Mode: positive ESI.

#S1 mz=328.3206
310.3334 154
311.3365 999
Composition C20H42NO2+; not identified further. Much of the strong signal is not assigned to this ion. RT 1679 s.

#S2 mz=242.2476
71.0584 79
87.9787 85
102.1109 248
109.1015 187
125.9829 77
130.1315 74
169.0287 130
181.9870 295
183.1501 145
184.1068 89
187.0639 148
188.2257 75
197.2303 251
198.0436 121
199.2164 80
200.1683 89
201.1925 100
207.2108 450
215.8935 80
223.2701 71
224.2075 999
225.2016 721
Ion formula probably C15H32NO+. RT 1647 s.

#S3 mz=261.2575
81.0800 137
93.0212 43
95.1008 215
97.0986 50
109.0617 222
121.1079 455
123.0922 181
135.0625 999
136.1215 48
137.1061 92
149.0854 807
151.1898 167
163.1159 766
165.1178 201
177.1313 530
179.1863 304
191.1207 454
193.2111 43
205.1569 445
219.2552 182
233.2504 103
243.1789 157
Ion formula probably C19H33+. This scan alone may not settle the call. Much of the strong signal is not assigned to this ion. RT 1631 s.

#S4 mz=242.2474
88.1121 57 C5H14N+ loss of C10H18O
116.0994 65
126.1397 44
130.0757 46
140.1264 67
144.1252 122
145.1270 40
146.9888 135
164.9641 61
166.0087 67
167.0465 99
168.1000 48
178.9382 50
187.1676 95
200.1426 153
206.2524 42
207.1739 376
225.2213 999 C15H29O+ loss of NH3
Ion formula probably C15H32NO+. (p = 0.80). RT 1583 s.

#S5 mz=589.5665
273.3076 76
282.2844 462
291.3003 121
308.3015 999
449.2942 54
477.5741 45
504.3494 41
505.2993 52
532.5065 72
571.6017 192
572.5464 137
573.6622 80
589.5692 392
Ion formula probably C38H73N2O2+. Much of the strong signal is not assigned to this ion. RT 1611 s.

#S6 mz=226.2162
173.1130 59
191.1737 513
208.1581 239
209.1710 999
Composition C14H28NO+; not identified further. This scan alone may not settle the call. Much of the strong signal is not assigned to this ion. RT 1596 s.

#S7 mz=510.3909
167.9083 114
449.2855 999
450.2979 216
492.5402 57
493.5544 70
Ion formula probably C26H57NO6P+. Much of the strong signal is not assigned to this ion. RT 1588 s.

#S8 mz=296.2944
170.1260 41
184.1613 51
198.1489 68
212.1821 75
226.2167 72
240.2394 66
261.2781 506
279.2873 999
Composition C19H38NO+; not identified further. This scan alone may not settle the call. Much of the strong signal is not assigned to this ion. RT 1599 s.

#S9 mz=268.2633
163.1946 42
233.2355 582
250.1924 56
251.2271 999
Composition C17H34NO+; not identified further. This scan alone may not settle the call. Much of the strong signal is not assigned to this ion. RT 1635 s.

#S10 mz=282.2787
95.0854 81 C7H11+ loss of C11H25NO
97.1010 132 C7H13+ loss of C11H23NO
100.0756 61 C5H10NO+ loss of C13H26
109.1011 67 C8H13+ loss of C10H23NO
111.0804 44 C7H11O+ loss of C11H25N
111.1168 90 C8H15+ loss of C10H21NO
114.0913 107 C6H12NO+ loss of C12H24
121.1012 64 C9H13+ loss of C9H23NO
123.1169 47 C9H15+ loss of C9H21NO
125.0962 51 C8H13O+ loss of C10H23N
128.1071 87 C7H14NO+ loss of C11H22
135.1170 116 C10H15+ loss of C8H21NO
139.1119 47 C9H15O+ loss of C9H21N
142.1228 61 C8H16NO+ loss of C10H20
149.1326 104 C11H17+ loss of C7H19NO
156.1385 49 C9H18NO+ loss of C9H18
163.1482 71
170.1543 39 C10H20NO+ loss of C8H16
177.1639 43
247.2424 348 C18H31+ loss of H2O + NH3
265.2527 302 C18H33O+ loss of NH3
282.2794 999 C18H36NO+ precursor
Tentatively the lipid FA 18:1 amide (C18H35NO, [M+H]+). (p = 0.61). RT 1637 s.

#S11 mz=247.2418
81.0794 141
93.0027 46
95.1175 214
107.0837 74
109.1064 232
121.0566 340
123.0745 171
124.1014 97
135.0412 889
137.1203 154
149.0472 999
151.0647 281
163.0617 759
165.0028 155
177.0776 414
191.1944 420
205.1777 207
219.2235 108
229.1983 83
Composition C18H31+; not identified further. This scan alone may not settle the call. Much of the strong signal is not assigned to this ion. RT 1642 s.

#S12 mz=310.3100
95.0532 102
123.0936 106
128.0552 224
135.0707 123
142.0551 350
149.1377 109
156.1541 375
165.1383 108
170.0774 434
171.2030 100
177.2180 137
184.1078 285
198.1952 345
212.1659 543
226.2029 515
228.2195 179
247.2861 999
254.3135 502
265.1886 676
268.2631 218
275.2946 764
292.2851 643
Ion formula probably C20H40NO+. This scan alone may not settle the call. RT 1640 s.

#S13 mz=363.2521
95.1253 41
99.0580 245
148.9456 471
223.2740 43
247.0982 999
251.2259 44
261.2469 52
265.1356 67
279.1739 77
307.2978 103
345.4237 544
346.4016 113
Ion formula probably C22H35O4+. Much of the strong signal is not assigned to this ion. RT 1650 s.

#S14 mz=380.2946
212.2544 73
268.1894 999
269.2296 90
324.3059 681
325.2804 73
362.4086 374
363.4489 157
Composition C26H38NO+; not identified further. This scan alone may not settle the call. Much of the strong signal is not assigned to this ion. RT 1627 s.

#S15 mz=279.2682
95.0853 41 C7H11+ loss of C12H24O
97.0647 10 C6H9O+ loss of C13H26
97.1010 56 C7H13+ loss of C12H22O
109.1011 43 C8H13+ loss of C11H22O
111.0802 14 C7H11O+ loss of C12H24
111.1167 42 C8H15+ loss of C11H20O
121.1011 22 C9H13+ loss of C10H22O
123.1168 29 C9H15+ loss of C10H20O
125.1325 16 C9H17+ loss of C10H18O
135.1170 31 C10H15+ loss of C9H20O
137.1327 12 C10H17+ loss of C9H18O
149.0233 10
149.1325 30 C11H17+ loss of C8H18O
151.1482 11 C11H19+ loss of C8H16O
163.1482 23 C12H19+ loss of C7H16O
165.1638 15 C12H21+ loss of C7H14O
177.1640 14 C13H21+ loss of C6H14O
179.1797 12 C13H23+ loss of C6H12O
191.1799 11 C14H23+ loss of C5H12O
205.1960 10 C15H25+ loss of C4H10O
261.2577 154 C19H33+ loss of H2O
279.2681 999 C19H35O+ precursor
Tentatively the lipid FA 19:1 (C19H36O2, [M+H-H2O]+). (p = 0.52). RT 1624 s.

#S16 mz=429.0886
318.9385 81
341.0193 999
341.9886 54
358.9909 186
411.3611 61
Reads as siloxane background ion. This scan alone may not settle the call. (p = 0.93). RT 1618 s.

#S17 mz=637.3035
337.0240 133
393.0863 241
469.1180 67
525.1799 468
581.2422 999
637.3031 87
Mass differences fit C4H8 to 581.2422. Candidate ion formulas, none certain: C27H50NaO15+, score 0.73; C29H49O15+, score 0.17. If right, neutral C27H50O15, [M+Na]+. Under C27H50NaO15+: fragments: 581.2422 C23H42NaO15+, 525.1799 C19H34NaO15+, 469.1180 C15H26NaO15+, 393.0863 C11H21O15+, 337.0240 C7H13O15+. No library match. RT 1586 s.

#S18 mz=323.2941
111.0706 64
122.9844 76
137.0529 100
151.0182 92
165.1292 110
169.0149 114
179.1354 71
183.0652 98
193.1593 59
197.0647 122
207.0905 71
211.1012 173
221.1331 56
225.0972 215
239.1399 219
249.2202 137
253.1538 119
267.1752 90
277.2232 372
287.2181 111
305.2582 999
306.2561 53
Composition C21H39O2+; not identified further. This scan alone may not settle the call. Much of the strong signal is not assigned to this ion. RT 1655 s.

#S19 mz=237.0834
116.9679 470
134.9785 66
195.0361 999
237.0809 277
Reads as calcium adduct ion (CaC8H21O3S+). (p = 0.93). RT 1631 s.

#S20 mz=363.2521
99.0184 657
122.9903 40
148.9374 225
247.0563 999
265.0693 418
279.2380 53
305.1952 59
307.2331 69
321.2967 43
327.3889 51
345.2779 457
Composition C22H35O4+; not identified further. This scan alone may not settle the call. Much of the strong signal is not assigned to this ion. RT 1582 s.

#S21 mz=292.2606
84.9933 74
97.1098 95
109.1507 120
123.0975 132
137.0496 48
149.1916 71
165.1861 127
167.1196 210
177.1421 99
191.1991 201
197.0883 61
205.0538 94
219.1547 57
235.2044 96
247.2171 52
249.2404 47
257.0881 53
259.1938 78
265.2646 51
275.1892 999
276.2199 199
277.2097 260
Ion formula probably C17H35NNaO+. Another ion of the same compound would help confirm this. Much of the strong signal is not assigned to this ion. RT 1597 s.

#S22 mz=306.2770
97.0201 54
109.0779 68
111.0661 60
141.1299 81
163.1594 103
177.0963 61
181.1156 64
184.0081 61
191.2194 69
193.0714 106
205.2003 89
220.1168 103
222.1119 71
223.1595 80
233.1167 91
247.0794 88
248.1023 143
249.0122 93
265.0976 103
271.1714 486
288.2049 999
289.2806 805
No confident formula. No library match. RT 1677 s.

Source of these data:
Organism: Homo sapiens
Acquired on: LTQ Orbitrap Velos
Preparation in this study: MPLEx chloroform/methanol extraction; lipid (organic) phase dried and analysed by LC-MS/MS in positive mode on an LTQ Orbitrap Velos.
Run details: method: lipidomics, positive mode; treatment: MERS-CoV expressing RFP infection; time: 18 hours; material: Calu-3 2B4 cells
Dataset: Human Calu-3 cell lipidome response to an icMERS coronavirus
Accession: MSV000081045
